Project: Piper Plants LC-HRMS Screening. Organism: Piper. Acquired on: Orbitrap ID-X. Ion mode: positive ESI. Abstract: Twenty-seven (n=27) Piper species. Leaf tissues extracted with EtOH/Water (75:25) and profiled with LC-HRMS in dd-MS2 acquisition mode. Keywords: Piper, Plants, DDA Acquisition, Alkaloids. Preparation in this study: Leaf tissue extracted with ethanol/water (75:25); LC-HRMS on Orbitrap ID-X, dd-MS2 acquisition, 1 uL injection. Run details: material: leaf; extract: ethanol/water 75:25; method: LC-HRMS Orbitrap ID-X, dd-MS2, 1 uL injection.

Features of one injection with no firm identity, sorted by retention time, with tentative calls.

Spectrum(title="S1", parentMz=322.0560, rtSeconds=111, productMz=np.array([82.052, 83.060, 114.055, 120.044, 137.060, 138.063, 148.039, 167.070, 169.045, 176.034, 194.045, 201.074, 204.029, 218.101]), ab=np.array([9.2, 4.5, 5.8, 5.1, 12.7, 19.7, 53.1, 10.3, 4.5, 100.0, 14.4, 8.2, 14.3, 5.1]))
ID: Small ions: 137.060 C8H9O2+, 114.055 C5H8NO2+.

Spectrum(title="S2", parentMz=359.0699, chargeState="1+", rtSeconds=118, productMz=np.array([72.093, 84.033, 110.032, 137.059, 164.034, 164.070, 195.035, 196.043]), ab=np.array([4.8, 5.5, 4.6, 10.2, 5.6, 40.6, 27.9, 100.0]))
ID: Tentative formulas, best first: C17H15N2O5S+ (score 0.85, explains 93%). The first would be C17H14N2O5S as [M+H]+. Assuming C17H15N2O5S+: fragment formulas: 196.043 C9H10NO2S+, 164.070 C9H10NO2+, 164.034 C8H6NO3+, 137.059 C8H9O2+.

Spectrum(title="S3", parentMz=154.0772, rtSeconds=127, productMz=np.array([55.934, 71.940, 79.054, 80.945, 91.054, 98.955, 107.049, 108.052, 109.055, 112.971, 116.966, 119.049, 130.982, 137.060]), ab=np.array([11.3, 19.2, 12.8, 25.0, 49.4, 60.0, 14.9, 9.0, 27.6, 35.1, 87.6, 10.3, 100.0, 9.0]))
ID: Neutral losses: CH3NO to 109.055.

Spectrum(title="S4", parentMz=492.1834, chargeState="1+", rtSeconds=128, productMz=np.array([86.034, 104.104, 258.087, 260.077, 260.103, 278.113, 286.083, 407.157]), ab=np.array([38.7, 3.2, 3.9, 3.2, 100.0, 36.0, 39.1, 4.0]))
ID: No confident match or formula.

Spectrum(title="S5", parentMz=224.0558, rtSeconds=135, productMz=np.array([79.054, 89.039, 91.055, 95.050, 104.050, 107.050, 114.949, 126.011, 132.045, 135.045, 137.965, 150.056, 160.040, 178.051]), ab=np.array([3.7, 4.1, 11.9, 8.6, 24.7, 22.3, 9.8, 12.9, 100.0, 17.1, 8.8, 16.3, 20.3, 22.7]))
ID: Tentative composition C10H10NO5+. This ion alone may not settle the call.

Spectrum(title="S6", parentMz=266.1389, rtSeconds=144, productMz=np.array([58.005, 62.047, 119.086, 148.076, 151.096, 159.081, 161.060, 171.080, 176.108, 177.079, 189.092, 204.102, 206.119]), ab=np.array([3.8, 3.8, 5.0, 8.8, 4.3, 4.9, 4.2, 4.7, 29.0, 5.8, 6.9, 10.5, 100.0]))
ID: The ion is C14H20NO4+. A better scan would help confirm this.

Spectrum(title="S7", parentMz=335.0638, chargeState="1+", rtSeconds=148, productMz=np.array([122.060, 123.068, 150.055, 151.021, 151.063, 152.071, 169.032]), ab=np.array([6.9, 4.1, 100.0, 11.4, 55.1, 5.7, 19.9]), annotation=["C7H8NO+", "", "C8H8NO2+", "", "C8H9NO2+•", "", ""])
ID: C16H12N2NaO5+; most likely C16H12N2O5 as [M+Na]+. No structure assigned. This ion alone may not settle the call. Estimated probability 0.89.

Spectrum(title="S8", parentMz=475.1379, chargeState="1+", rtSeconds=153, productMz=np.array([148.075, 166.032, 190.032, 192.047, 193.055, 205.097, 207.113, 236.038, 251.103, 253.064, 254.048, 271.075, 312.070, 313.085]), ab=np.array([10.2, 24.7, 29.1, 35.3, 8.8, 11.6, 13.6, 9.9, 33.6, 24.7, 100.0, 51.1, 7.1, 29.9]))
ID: Neutral losses: C6H10O5 to 313.085. Tentative formulas, best first: C19H27N2O10S+ (score 0.71, explains 97%). The first would be C19H26N2O10S as [M+H]+. Assuming C19H27N2O10S+: peaks explained: 313.085 C13H17N2O5S+, 312.070 C13H14NO8+, 271.075 C11H15N2O4S+, 254.048 C11H12NO4S+, 251.103 C12H15N2O4+, 236.038 C11H10NO3S+, 207.113 C11H15N2O2+, 205.097 C11H13N2O2+, 192.047 C10H10NOS+, 190.032 C10H8NOS+, 166.032 C8H8NOS+, 148.075 C9H10NO+.

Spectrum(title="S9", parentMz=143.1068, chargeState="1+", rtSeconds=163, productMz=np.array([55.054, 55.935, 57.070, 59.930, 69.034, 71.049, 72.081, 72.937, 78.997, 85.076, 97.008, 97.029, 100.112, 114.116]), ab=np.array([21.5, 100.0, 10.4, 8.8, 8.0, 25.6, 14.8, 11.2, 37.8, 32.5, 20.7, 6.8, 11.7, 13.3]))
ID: The ion is C8H15O2+. Some main peaks are unassigned, so the spectrum may be mixed.

Spectrum(title="S10", parentMz=401.1599, chargeState="1+", rtSeconds=164, productMz=np.array([107.049, 145.065, 167.070, 205.086, 217.086, 233.097, 247.075, 248.084, 263.107, 279.102, 291.102, 315.087, 330.110, 343.118]), ab=np.array([36.5, 11.6, 100.0, 13.7, 25.4, 11.4, 18.3, 13.0, 19.4, 13.7, 17.7, 69.8, 45.8, 21.3]), annotation=["C7H7O+", "C10H9O+", "C9H11O3+", "C12H13O3+", "C13H13O3+", "", "", "C17H12O2+•", "C18H15O2+", "C18H15O3+", "", "C17H15O6+", "C18H18O6+•", "C19H19O6+"])
ID: The ion is C22H25O7+. Estimated probability 1.00.
Candidates, with the chance of each: syringaresinol, COc1cc(C2OCC3C(c4cc(OC)c(O)c(OC)c4)OCC23)cc(OC)c1O as [M+H-H2O]+ (0.30) | C=C1C(=C)C(c2cc(OC)c(O)c(OC)c2)OC1c1cc(OC)c(O)c(OC)c1 as [M+H]+ (0.06) | something else (0.64)

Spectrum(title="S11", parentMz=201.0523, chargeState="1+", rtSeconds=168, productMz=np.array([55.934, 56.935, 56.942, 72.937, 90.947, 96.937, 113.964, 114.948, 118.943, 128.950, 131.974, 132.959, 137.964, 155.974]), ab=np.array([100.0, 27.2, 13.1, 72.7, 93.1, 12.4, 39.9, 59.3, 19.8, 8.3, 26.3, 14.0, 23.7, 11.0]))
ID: The ion is C10H10NaO3+. This ion alone may not settle the call. Some main peaks are unassigned, so the spectrum may be mixed.

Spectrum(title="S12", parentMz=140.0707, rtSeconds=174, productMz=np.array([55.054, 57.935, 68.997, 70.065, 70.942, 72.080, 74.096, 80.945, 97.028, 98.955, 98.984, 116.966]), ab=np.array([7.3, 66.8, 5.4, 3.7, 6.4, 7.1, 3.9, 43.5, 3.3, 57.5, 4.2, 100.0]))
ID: Tentative composition C7H10NO2+. This ion alone may not settle the call. Some main peaks are unassigned, so the spectrum may be mixed.

Spectrum(title="S13", parentMz=383.1313, rtSeconds=176, productMz=np.array([145.028, 177.055, 185.042, 219.066, 383.133]), ab=np.array([29.6, 100.0, 21.8, 6.4, 14.4]), annotation=["C9H5O2+", "C10H9O3+", "C6H10NaO5+", "", "C16H24NaO9+ precursor"])
ID: C16H24NaO9+; most likely C16H24O9 as [M+Na]+. No structure assigned. This ion alone may not settle the call. Estimated probability 0.88.

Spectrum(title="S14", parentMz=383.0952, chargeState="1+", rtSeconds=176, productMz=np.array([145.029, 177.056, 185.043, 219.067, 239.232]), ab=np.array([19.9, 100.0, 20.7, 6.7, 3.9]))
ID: Tentative composition C15H20NaO10+. This ion alone may not settle the call.

Spectrum(title="S15", parentMz=238.1438, chargeState="1+", rtSeconds=177, productMz=np.array([55.934, 58.065, 59.068, 89.060, 171.922]), ab=np.array([10.7, 100.0, 27.2, 9.4, 4.1]), annotation=["", "C3H8N+", "", "", ""])
ID: C13H20NO3+; most likely C13H19NO3 as [M+H]+. No structure assigned. Estimated probability 0.75.

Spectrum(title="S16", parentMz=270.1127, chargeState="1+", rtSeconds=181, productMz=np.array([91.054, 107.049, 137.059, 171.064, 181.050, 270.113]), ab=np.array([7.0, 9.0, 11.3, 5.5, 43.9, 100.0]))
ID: Small ions: 107.049 C7H7O+, 91.054 C7H7+.

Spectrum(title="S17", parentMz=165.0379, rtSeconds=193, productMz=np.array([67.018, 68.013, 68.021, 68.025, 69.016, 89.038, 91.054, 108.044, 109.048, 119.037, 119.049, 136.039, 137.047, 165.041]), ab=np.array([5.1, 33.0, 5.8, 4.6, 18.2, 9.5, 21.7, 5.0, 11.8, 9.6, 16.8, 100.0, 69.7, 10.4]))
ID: The ion is C8H6NO3+. What was isolated is the M+1 isotope of that ion.

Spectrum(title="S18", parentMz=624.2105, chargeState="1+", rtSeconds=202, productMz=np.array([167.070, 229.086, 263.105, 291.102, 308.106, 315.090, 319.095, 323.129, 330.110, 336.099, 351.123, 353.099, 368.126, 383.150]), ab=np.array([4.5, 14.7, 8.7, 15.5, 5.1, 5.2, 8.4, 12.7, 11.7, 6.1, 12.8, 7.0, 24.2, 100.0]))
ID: Tentative formulas, best first: C31H35N3O9P+ (score 0.09, explains 94%).

Spectrum(title="S19", parentMz=181.0496, chargeState="1+", rtSeconds=203, productMz=np.array([54.046, 65.038, 67.054, 70.942, 82.041, 85.028, 95.049, 97.065, 108.020, 110.036, 111.044, 111.968, 123.008, 138.031]), ab=np.array([6.3, 100.0, 37.9, 9.6, 41.2, 41.6, 21.5, 11.7, 20.3, 20.5, 10.2, 9.4, 8.9, 7.6]), annotation=["", "C5H5+", "C5H7+", "", "", "C4H5O2+", "C6H7O+", "C6H9O+", "C6H4O2+•", "C6H6O2+•", "C6H7O2+", "", "", ""])
ID: Likely Syringic acid, COc1cc(C(=O)O)cc(OC)c1O (C9H10O5, [M+H-H2O]+). Class: Benzene and substituted derivatives. Estimated probability 0.71.
Candidates for C9H10O5 [M+H-H2O]+, with the chance of each: Syringic acid, COc1cc(C(=O)O)cc(OC)c1O (0.71) | 3-Hydroxy-4,5-dimethoxybenzoic acid, COc1cc(C(=O)O)cc(O)c1OC (0.05) | something else (0.24)

Spectrum(title="S20", parentMz=448.1966, chargeState="1+", rtSeconds=207, productMz=np.array([85.028, 107.049, 121.064, 137.059, 143.049, 145.064, 175.075, 178.086, 209.095, 237.091, 269.117, 286.144]), ab=np.array([4.7, 62.3, 4.1, 13.9, 17.8, 8.8, 13.1, 9.4, 3.8, 11.2, 65.7, 100.0]), annotation=["C4H5O2+", "C7H7O+", "C8H9O+", "C8H9O2+", "C10H7O+", "C10H9O+", "C11H11O2+", "C10H12NO2+", "", "C16H13O2+", "C17H17O3+", "C17H20NO3+"])
ID: Tentatively COc1cc2c(cc1O)C(Cc1ccc(OC3OC(CO)C(O)C(O)C3O)cc1)NCC2 or a related isomer (C23H29NO8, [M+H]+). Class: Isoquinolines and derivatives. Estimated probability 0.53.
Candidates for C23H29NO8 [M+H]+, with the chance of each: COc1cc2c(cc1O)C(Cc1ccc(OC3OC(CO)C(O)C(O)C3O)cc1)NCC2 (0.14) | something else (0.86)

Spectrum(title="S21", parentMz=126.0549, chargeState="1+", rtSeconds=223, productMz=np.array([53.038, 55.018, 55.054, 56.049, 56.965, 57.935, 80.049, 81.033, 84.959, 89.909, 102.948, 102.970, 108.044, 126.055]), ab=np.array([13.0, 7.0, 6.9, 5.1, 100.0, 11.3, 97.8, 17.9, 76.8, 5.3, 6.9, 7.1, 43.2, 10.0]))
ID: C6H8NO2+; most likely C6H7NO2 as [M+H]+. No structure assigned. Some main peaks are unassigned, so the spectrum may be mixed.

Spectrum(title="S22", parentMz=281.0559, rtSeconds=227, productMz=np.array([128.841, 147.043, 179.060, 197.071, 211.051, 225.067, 253.061]), ab=np.array([5.3, 7.8, 12.2, 24.6, 13.5, 25.0, 100.0]), annotation=["", "", "C12H7N2+", "C12H9N2O+", "", "", "C14H9N2O3+"])
ID: Tentative composition C15H9N2O4+. This ion alone may not settle the call. Estimated probability 0.81.

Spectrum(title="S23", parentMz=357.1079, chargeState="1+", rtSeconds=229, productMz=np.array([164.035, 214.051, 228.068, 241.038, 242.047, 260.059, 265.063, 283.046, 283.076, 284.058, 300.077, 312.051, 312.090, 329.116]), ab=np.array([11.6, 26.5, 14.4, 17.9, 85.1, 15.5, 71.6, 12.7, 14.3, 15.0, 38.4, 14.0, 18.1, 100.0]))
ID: Tentative composition C18H17N2O6+.

Spectrum(title="S24", parentMz=394.2437, chargeState="1+", rtSeconds=233, productMz=np.array([72.044, 85.028, 107.086, 109.101, 133.101, 151.112, 196.170, 214.180]), ab=np.array([12.9, 7.1, 3.4, 9.8, 13.9, 7.6, 100.0, 60.8]), annotation=["C3H6NO+", "C4H5O2+", "", "C8H13+", "C10H13+", "C10H15O+", "C12H22NO+", "C12H24NO2+"])
ID: C18H36NO8+; most likely C18H35NO8 as [M+H]+. No structure assigned. Class: Fatty Acyls. Estimated probability 0.81.

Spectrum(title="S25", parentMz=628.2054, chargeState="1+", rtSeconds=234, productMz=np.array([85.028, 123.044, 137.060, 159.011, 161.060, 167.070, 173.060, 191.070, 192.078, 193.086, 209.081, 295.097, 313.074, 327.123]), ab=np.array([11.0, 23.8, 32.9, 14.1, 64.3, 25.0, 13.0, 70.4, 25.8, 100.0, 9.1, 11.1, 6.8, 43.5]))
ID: Small ions: 167.070 C9H11O3+, 137.060 C8H9O2+, 123.044 C7H7O2+, 85.028 C4H5O2+.

Spectrum(title="S26", parentMz=320.1854, chargeState="1+", rtSeconds=236, productMz=np.array([70.065, 81.070, 123.044, 137.059, 147.044, 149.060, 161.060, 163.076, 173.060, 175.076, 187.077, 189.091, 199.074, 320.186]), ab=np.array([8.5, 10.7, 25.8, 26.4, 53.3, 100.0, 43.4, 22.9, 16.6, 99.7, 14.1, 13.3, 7.4, 14.7]), annotation=["C4H8N+", "C6H9+", "C7H7O2+", "C8H9O2+", "C9H7O2+", "C9H9O2+", "C10H9O2+", "C10H11O2+", "C11H9O2+", "C11H11O2+", "", "C12H13O2+", "", "C18H26NO4+ precursor"])
ID: Tentative composition C18H26NO4+. Estimated probability 0.85.

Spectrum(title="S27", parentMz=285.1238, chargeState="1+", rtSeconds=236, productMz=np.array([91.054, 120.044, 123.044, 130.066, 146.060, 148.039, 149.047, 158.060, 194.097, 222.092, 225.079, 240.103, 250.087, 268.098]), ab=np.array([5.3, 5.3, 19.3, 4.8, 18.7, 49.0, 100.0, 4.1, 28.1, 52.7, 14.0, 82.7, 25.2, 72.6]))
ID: Tentative composition C16H17N2O3+.

Spectrum(title="S28", parentMz=524.1578, chargeState="1+", rtSeconds=239, productMz=np.array([121.066, 149.061, 153.092, 167.072, 177.056, 179.072, 180.079, 181.087, 191.072, 192.079, 201.056, 204.044, 209.083, 219.067]), ab=np.array([13.9, 27.1, 12.2, 41.2, 33.4, 12.0, 13.4, 21.8, 36.0, 41.3, 17.2, 18.7, 31.5, 100.0]), annotation=["", "", "", "", "C13H7N+•", "C13H9N+•", "", "", "C14H9N+•", "", "", "", "C14H11NO+•", ""])
ID: C24H30NO10S+; most likely C24H29NO10S as [M+H]+. No structure assigned. Estimated probability 0.74.
Candidates for C24H29NO10S [M+H]+, with the chance of each: COc1cc(C2Oc3cc(C(CC=O)SCC(N)C(=O)O)cc(OC)c3OC2CO)cc(OC)c1O (in silico) (0.09) | COc1cc(C=CC(=O)O)ccc1OC(CO)C(SCC(N)C(=O)O)c1cc(OC)c(O)c(OC)c1 (in silico) (0.03) | something else (0.88)

Spectrum(title="S29", parentMz=227.1643, chargeState="1+", rtSeconds=243, productMz=np.array([55.054, 67.054, 81.070, 91.055, 93.070, 95.086, 105.070, 107.086, 109.065, 109.102, 119.086, 121.102, 123.081, 133.102]), ab=np.array([29.4, 26.2, 56.0, 25.6, 75.7, 45.3, 37.7, 100.0, 50.3, 36.7, 24.9, 49.5, 23.5, 30.2]), annotation=["C4H7+", "C5H7+", "C6H9+", "C7H7+", "C7H9+", "C7H11+", "C8H9+", "C8H11+", "C7H9O+", "C8H13+", "C9H11+", "C9H13+", "C8H11O+", ""])
ID: C13H23O3+; most likely C13H22O3 as [M+H]+. No structure assigned. Estimated probability 0.89.
